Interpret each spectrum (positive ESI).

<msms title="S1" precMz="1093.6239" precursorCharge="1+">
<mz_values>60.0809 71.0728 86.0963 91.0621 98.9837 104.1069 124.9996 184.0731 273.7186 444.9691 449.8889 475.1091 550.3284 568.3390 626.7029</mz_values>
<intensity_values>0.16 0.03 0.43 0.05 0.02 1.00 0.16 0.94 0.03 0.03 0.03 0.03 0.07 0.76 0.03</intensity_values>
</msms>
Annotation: Low-mass fragments fit 104.1069 C5H14NO+, 86.0963 C5H12N+, 60.0809 C3H10N+. Commonly read as 104.1069 (choline), though other structures fit. RT 7.3 min.

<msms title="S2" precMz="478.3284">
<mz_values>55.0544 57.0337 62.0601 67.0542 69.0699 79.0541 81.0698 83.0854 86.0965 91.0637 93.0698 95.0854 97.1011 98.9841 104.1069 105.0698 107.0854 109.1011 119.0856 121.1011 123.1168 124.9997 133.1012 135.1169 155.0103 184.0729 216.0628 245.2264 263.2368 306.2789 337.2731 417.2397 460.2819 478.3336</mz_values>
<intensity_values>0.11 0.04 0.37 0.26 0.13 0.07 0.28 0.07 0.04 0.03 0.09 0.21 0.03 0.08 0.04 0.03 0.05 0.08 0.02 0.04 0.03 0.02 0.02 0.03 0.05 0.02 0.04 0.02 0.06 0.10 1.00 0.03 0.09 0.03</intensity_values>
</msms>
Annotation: Likely the lipid LPC 16:0 (C24H50NO7P, [M+H-H2O]+). A better scan would help confirm this. RT 7.3 min.
Fragment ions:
- 55.0544 = C4H7+
- 57.0337 = C3H5O+
- 62.0601 = C2H8NO+
- 67.0542 = C5H7+
- 69.0699 = C5H9+
- 79.0541 = C6H7+
- 81.0698 = C6H9+
- 83.0854 = C6H11+
- 93.0698 = C7H9+
- 95.0854 = C7H11+
- 98.9841 = H4O4P+
- 104.1069 = C5H14NO+
- 107.0854 = C8H11+
- 109.1011 = C8H13+
- 121.1011 = C9H13+
- 155.0103 = C3H8O5P+
- 216.0628 = C5H15NO6P+
- 263.2368 = C18H31O+
- 306.2789 = C20H36NO+
- 337.2731 = C21H37O3+
- 478.3336 = precursor

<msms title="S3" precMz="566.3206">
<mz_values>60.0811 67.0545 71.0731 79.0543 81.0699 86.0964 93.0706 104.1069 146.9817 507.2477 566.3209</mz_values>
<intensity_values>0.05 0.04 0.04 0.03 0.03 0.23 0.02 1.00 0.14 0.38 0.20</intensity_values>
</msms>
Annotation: A weak lead: LPC 20:4, C28H50NO7P, [M+Na]+. RT 7.3 min.
Fragment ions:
- 60.0811 = C3H10N+
- 67.0545 = C5H7+
- 86.0964 = C5H12N+
- 104.1069 = C5H14NO+
- 146.9817 = C2H5NaO4P+
- 507.2477 = C25H41NaO7P+
- 566.3209 = precursor

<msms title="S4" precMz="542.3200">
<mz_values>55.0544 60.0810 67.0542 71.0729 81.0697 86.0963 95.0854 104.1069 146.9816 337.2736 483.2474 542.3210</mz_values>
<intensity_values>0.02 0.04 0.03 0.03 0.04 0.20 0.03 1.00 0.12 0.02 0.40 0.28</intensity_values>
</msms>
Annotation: Likely formula C26H50NO7P ([M+Na]+, ion C26H50NNaO7P+). Likely class: Glycerophospholipids. RT 7.3 min.
Fragment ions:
- 86.0963 = C5H12N+
- 104.1069 = C5H14NO+
- 146.9816 = C2H5NaO4P+
- 483.2474 = C23H41NaO7P+
- 542.3210 = precursor

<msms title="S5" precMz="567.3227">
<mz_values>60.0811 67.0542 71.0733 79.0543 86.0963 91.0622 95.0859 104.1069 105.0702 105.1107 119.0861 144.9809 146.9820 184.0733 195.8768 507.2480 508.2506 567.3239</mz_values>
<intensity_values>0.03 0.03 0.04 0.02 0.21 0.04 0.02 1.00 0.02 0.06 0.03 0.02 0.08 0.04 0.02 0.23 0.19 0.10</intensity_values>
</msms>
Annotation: Neutral losses: C3H9N to 508.2506. Low-mass fragments fit 104.1069 C5H14NO+, 86.0963 C5H12N+. Commonly read as 104.1069 (choline), though other structures fit. RT 7.3 min.

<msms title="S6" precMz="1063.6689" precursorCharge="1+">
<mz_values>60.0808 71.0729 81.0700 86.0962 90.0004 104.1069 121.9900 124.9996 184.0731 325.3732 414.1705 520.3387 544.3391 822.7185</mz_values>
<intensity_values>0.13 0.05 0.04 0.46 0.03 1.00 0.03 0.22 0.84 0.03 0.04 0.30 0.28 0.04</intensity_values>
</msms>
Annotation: A weak lead: LPC 19:3, C27H50NO7P, [2M+H]+. Another ion of the same compound would help confirm this. RT 7.4 min.
Fragment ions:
- 60.0808 = C3H10N+
- 86.0962 = C5H12N+
- 104.1069 = C5H14NO+
- 124.9996 = C2H6O4P+
- 184.0731 = C5H15NO4P+

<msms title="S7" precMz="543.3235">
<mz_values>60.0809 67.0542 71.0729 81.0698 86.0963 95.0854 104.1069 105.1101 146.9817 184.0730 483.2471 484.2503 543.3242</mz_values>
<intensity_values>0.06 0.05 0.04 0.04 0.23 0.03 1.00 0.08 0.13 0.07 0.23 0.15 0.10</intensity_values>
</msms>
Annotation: Likely the lipid LPC 18:2 (C26H50NO7P, [M+Na]+). The selected precursor is its M+1 isotope peak. RT 7.4 min.

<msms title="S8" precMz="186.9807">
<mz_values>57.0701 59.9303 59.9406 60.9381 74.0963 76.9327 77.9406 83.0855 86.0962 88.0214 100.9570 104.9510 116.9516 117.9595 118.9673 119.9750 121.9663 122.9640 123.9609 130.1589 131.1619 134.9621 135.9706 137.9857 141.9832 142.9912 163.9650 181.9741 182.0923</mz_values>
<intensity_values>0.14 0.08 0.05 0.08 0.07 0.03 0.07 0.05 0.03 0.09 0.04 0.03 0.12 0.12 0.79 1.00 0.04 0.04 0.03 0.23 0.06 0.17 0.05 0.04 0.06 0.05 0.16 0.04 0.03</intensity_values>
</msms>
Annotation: Reads as inorganic or metal-containing ion. RT 7.4 min.

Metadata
Organism: Mus musculus
Acquired on: Q Exactive
Extract: 70% methanol
Genotype: Baat knockout
Material: jejunum
Study: BAAT knockout mouse metabolome
MassIVE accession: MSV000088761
